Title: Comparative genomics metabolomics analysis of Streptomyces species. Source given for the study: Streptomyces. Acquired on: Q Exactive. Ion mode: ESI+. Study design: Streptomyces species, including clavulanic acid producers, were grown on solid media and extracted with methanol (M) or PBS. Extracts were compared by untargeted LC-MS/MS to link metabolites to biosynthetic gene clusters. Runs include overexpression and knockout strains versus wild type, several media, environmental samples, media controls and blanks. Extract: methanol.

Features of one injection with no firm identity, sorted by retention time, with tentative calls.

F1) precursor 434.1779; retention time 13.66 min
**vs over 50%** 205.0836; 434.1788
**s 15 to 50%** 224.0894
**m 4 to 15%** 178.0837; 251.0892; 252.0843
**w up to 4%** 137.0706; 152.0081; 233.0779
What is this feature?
Not annotated.

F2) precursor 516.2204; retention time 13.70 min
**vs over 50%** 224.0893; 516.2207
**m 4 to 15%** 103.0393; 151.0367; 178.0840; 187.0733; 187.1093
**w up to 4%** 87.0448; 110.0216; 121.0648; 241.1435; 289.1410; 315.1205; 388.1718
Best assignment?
Best ion formula, uncertain: C25H35NNaO9+.
Annotated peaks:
  87.0448: C4H7O2+
  103.0393: C4H7O3+
  151.0367: C6H8NaO3+
  178.0840: C8H13NNaO2+
  187.0733: C10H12NaO2+
  187.1093: C11H16NaO+
  224.0893: C9H15NNaO4+
  516.2207: precursor

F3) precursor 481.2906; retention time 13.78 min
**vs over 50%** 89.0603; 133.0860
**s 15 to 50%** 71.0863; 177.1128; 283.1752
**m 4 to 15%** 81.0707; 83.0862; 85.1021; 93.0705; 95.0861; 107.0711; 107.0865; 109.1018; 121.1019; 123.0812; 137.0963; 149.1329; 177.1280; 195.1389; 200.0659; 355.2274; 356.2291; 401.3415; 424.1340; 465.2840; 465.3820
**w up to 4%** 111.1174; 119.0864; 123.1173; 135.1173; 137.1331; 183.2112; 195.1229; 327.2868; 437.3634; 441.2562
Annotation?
Low-mass fragments fit 137.0963 C9H13O+, 133.0860 C6H13O3+, 123.0812 C8H11O+, 121.1019 C9H13+, 109.1018 C8H13+, 95.0861 C7H11+, 93.0705 C7H9+, 89.0603 C4H9O2+, 83.0862 C6H11+.

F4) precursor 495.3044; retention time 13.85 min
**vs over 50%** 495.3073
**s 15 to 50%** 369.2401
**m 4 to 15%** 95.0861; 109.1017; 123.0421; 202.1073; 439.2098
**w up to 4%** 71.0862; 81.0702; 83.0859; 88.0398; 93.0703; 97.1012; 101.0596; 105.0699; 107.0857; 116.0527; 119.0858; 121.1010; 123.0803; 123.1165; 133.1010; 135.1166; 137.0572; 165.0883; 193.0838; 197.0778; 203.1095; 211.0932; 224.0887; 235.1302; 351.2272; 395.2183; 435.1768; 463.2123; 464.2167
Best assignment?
Low-mass fragments fit 123.0803 C8H11O+, 121.1010 C9H13+, 119.0858 C9H11+, 109.1017 C8H13+, 107.0857 C8H11+, 105.0699 C8H9+, 101.0596 C5H9O2+, 97.1012 C7H13+, 95.0861 C7H11+, 93.0703 C7H9+, 88.0398 C3H6NO2+, 83.0859 C6H11+, 81.0702 C6H9+, 71.0862 C5H11+.

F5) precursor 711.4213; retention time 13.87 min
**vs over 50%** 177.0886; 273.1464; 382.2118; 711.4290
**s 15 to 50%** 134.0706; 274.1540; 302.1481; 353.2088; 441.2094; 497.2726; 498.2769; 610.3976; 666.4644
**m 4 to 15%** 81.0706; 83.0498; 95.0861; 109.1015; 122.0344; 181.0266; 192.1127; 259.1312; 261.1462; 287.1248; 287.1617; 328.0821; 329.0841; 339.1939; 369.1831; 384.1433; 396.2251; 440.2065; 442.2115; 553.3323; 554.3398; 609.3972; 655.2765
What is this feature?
Low-mass fragments fit 109.1015 C8H13+, 95.0861 C7H11+, 83.0498 C5H7O+, 81.0706 C6H9+.

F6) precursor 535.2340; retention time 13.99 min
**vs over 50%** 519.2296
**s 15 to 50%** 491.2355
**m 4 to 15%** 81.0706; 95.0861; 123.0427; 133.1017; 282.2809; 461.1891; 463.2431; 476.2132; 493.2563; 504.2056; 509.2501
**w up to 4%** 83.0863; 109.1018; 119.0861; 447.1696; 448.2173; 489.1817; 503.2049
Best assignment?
Low-mass fragments fit 95.0861 C7H11+, 81.0706 C6H9+.

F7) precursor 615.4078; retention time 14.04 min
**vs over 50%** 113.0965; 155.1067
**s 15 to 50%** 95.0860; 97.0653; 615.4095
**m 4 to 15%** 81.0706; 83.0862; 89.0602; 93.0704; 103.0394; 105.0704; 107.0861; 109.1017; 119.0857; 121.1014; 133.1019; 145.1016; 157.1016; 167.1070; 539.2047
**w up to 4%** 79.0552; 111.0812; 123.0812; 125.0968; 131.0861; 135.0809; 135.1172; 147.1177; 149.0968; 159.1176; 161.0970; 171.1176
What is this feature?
Low-mass fragments fit 155.1067 C9H15O2+, 145.1016 C11H13+, 121.1014 C9H13+, 119.0857 C9H11+, 113.0965 C7H13O+, 109.1017 C8H13+, 107.0861 C8H11+, 105.0704 C8H9+, 103.0394 C4H7O3+, 97.0653 C6H9O+, 95.0860 C7H11+, 93.0704 C7H9+, 89.0602 C4H9O2+, 83.0862 C6H11+, 81.0706 C6H9+. Tentative formulas, best first: C31H60NaO10+ (score 0.09, explains 97%); C37H59O5S+ (score 0.09, explains 97%).

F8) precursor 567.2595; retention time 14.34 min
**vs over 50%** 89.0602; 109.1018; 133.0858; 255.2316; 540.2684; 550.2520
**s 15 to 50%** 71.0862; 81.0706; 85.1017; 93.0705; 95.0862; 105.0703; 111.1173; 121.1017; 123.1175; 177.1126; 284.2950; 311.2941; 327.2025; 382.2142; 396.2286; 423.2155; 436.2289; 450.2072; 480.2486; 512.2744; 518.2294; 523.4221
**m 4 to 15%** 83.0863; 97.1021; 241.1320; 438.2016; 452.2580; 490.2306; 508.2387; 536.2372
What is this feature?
Low-mass fragments fit 133.0858 C6H13O3+, 123.1175 C9H15+, 121.1017 C9H13+, 111.1173 C8H15+, 109.1018 C8H13+, 105.0703 C8H9+, 95.0862 C7H11+, 93.0705 C7H9+, 89.0602 C4H9O2+, 85.1017 C6H13+, 83.0863 C6H11+, 81.0706 C6H9+, 71.0862 C5H11+.

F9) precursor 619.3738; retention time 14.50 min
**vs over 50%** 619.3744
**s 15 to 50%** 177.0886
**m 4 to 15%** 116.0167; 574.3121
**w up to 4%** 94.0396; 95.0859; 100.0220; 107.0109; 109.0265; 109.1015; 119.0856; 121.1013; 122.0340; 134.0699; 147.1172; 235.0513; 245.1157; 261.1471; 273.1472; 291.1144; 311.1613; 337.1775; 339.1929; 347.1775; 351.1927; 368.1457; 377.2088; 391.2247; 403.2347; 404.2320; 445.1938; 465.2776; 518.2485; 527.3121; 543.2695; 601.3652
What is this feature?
Precursor loses H2O to 601.3652. Low-mass fragments fit 147.1172 C11H15+, 121.1013 C9H13+, 109.1015 C8H13+, 95.0859 C7H11+.

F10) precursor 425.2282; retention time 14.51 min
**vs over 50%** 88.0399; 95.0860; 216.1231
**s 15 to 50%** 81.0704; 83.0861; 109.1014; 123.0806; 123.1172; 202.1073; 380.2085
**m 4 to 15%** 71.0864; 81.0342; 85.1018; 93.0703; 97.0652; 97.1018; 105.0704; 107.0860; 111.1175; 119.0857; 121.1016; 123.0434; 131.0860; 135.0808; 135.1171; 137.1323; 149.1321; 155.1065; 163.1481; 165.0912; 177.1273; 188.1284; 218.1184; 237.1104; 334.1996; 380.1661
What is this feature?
Precursor loses CH3NO to 380.2085. Tentative formulas, best first: C21H33N2O7+ (score 0.66, explains 100%). Assuming C21H33N2O7+: peaks explained: 380.2085 C20H30NO6+, 218.1184 C13H16NO2+, 216.1231 C10H18NO4+, 202.1073 C9H16NO4+, 188.1284 C9H18NO3+, 177.1273 C12H17O+, 165.0912 C10H13O2+, 163.1481 C12H19+, 155.1065 C9H15O2+, 149.1321 C11H17+, 137.1323 C10H17+, 135.1171 C10H15+, 135.0808 C9H11O+, 131.0860 C10H11+, 123.1172 C9H15+, 123.0806 C8H11O+, 121.1016 C9H13+, 119.0857 C9H11+, 111.1175 C8H15+, 109.1014 C8H13+, 107.0860 C8H11+, 105.0704 C8H9+, 97.1018 C7H13+, 97.0652 C6H9O+, 95.0860 C7H11+, 93.0703 C7H9+, 88.0399 C3H6NO2+, 85.1018 C6H13+, 83.0861 C6H11+, 81.0704 C6H9+, 81.0342 C5H5O+, 71.0864 C5H11+.

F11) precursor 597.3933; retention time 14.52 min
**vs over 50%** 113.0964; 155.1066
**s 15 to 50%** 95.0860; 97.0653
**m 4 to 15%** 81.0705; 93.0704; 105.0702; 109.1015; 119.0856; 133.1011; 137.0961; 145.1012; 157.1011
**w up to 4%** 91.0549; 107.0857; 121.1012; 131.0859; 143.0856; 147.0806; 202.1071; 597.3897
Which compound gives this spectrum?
Best ion formula, uncertain: C40H53O4+. This ion alone may not settle the call.
Annotated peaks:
  81.0705: C6H9+
  93.0704: C7H9+
  95.0860: C7H11+
  97.0653: C6H9O+
  105.0702: C8H9+
  109.1015: C8H13+
  113.0964: C7H13O+
  119.0856: C9H11+
  133.1011: C10H13+
  137.0961: C9H13O+
  145.1012: C11H13+
  155.1066: C9H15O2+
  157.1011: C12H13+
  597.3897: precursor

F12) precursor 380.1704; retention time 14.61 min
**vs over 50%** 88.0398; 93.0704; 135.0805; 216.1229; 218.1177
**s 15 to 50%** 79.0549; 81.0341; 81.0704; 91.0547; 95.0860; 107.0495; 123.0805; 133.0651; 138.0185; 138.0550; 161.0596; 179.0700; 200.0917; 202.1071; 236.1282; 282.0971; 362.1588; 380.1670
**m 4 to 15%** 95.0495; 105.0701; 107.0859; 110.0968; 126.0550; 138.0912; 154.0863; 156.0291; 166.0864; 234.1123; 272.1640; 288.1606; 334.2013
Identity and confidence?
C19H26NO7+; most likely C19H25NO7 as [M+H]+. No structure assigned.
Annotated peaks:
  79.0549: C6H7+
  81.0341: C5H5O+
  81.0704: C6H9+
  88.0398: C3H6NO2+
  91.0547: C7H7+
  93.0704: C7H9+
  95.0495: C6H7O+
  95.0860: C7H11+
  105.0701: C8H9+
  107.0495: C7H7O+
  107.0859: C8H11+
  110.0968: C7H12N+
  123.0805: C8H11O+
  126.0550: C6H8NO2+
  133.0651: C9H9O+
  135.0805: C9H11O+
  138.0185: C6H4NO3+
  138.0550: C7H8NO2+
  138.0912: C8H12NO+
  154.0863: C8H12NO2+
  156.0291: C6H6NO4+
  161.0596: C10H9O2+
  166.0864: C9H12NO2+
  179.0700: C10H11O3+
  200.0917: C9H14NO4+
  202.1071: C9H16NO4+
  216.1229: C10H18NO4+
  218.1177: C13H16NO2+
  234.1123: C13H16NO3+
  236.1282: C13H18NO3+
  282.0971: C13H16NO6+ (loss of C6H10O)
  288.1606: C17H22NO3+ (loss of C2H4O4)
  380.1670: precursor

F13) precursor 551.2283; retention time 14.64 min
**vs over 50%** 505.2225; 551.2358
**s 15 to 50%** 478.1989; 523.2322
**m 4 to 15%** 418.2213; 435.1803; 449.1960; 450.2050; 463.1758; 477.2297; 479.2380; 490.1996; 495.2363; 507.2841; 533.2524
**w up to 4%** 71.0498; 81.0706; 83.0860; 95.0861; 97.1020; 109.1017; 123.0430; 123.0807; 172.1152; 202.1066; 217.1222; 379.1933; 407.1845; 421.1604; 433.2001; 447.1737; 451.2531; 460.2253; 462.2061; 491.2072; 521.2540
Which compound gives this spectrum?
Precursor loses C2H2O3 to 477.2297. Low-mass fragments fit 123.0807 C8H11O+, 109.1017 C8H13+, 95.0861 C7H11+, 83.0860 C6H11+.

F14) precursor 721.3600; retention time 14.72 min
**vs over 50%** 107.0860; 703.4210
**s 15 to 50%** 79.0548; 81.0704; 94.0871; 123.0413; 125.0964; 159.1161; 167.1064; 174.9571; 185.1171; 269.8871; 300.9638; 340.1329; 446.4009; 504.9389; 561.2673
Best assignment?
Low-mass fragments fit 125.0964 C8H13O+, 107.0860 C8H11+, 81.0704 C6H9+, 79.0548 C6H7+.

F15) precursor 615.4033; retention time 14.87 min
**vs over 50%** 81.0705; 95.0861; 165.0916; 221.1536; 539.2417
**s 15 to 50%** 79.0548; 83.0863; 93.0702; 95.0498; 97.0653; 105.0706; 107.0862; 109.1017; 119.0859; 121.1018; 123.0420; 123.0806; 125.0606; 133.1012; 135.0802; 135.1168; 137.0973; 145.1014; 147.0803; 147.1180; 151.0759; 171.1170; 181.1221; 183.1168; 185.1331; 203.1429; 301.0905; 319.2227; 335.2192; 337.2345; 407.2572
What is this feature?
Low-mass fragments fit 171.1170 C13H15+, 165.0916 C10H13O2+, 151.0759 C9H11O2+, 145.1014 C11H13+, 135.1168 C10H15+, 133.1012 C10H13+, 123.0806 C8H11O+, 121.1018 C9H13+, 119.0859 C9H11+, 109.1017 C8H13+, 107.0862 C8H11+, 105.0706 C8H9+, 97.0653 C6H9O+, 95.0861 C7H11+, 95.0498 C6H7O+, 93.0702 C7H9+, 83.0863 C6H11+, 81.0705 C6H9+, 79.0548 C6H7+.

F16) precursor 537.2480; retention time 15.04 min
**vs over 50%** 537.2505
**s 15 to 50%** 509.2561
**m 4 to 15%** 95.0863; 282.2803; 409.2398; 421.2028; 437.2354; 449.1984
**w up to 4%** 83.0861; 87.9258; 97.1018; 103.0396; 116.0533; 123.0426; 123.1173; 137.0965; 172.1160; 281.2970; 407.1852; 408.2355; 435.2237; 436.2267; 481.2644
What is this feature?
Low-mass fragments fit 137.0965 C9H13O+, 123.1173 C9H15+, 103.0396 C4H7O3+, 97.1018 C7H13+, 83.0861 C6H11+.
